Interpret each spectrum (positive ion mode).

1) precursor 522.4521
- TALL [> 30 %]: 522.4550 [precursor]	311.2946 [C20H39O2+]	270.3148	57.0705 [C4H9+]
- MEDIUM [5–30 %]: 455.1910	298.3463 [C20H44N+]	186.1419	164.7994	71.0858 [C5H11+]	61.9427
Annotation?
Best ion formula, uncertain: C32H60NO4+. It comes off at 9.0 min.

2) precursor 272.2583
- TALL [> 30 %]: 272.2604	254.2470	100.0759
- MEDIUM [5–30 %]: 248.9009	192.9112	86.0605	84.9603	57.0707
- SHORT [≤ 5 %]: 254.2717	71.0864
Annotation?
Composition C16H34NO2+; not identified further. A better scan would help confirm this. It comes off at 5.3 min.

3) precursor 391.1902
- TALL [> 30 %]: 233.0804 [C13H13O4+ loss of C12H14]	149.0232 [C8H5O3+]
- MEDIUM [5–30 %]: 391.1884 [precursor]	335.1265	271.1313	215.0699 [C13H11O3+ loss of C12H16O]	187.0751 [C12H11O2+]	167.0332	71.0861 [C5H11+]	57.0706 [C4H9+]
Identity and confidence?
C25H27O4+; most likely C25H26O4 as [M+H]+. No structure assigned. It comes off at 7.8 min.
Structure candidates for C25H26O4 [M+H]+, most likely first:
- CC(C)=CCc1cc(C(=O)C=Cc2ccc(O)cc2)c(O)c2c1OC(C)(C)C=C2 (in silico) (10%)
- CC(C)=CCc1c(O)c(C(=O)C=Cc2ccc(O)cc2)cc2c1OC(C)(C)C=C2 (in silico) (6%)
- not listed (84%)

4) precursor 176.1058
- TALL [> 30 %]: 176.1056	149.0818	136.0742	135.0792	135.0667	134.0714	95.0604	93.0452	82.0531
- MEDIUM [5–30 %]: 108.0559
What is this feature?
Small ions: 135.0667 C6H7N4+, 134.0714 C7H8N3+, 108.0559 C5H6N3+. No confident formula. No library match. It comes off at 9.7 min.

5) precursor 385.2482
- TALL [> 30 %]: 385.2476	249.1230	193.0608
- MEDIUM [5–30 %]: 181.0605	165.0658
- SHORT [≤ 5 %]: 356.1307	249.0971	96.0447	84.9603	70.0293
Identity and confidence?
Candidate ion formulas, none certain: C23H33N2O3+ (89% of fragment height). If right, neutral C23H32N2O3, [M+H]+. Under C23H33N2O3+: peaks explained: 249.1230 C13H17N2O3+, 193.0608 C9H9N2O3+, 181.0605 C8H9N2O3+, 165.0658 C8H9N2O2+, 70.0293 C3H4NO+. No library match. It comes off at 6.4 min.

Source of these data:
MS platform: Q Exactive Plus
Sample: state: CA; extract: methanol/dichloromethane/ethyl acetate/acetonitrile 1:1:1:1; method: C18 reverse phase, positive mode, Q Exactive Plus; setting: city: San Clemente; material: backyard soil
Study: Universtiy of Oklahoma USA soils 2019
Keywords: soil, citizen science
Repository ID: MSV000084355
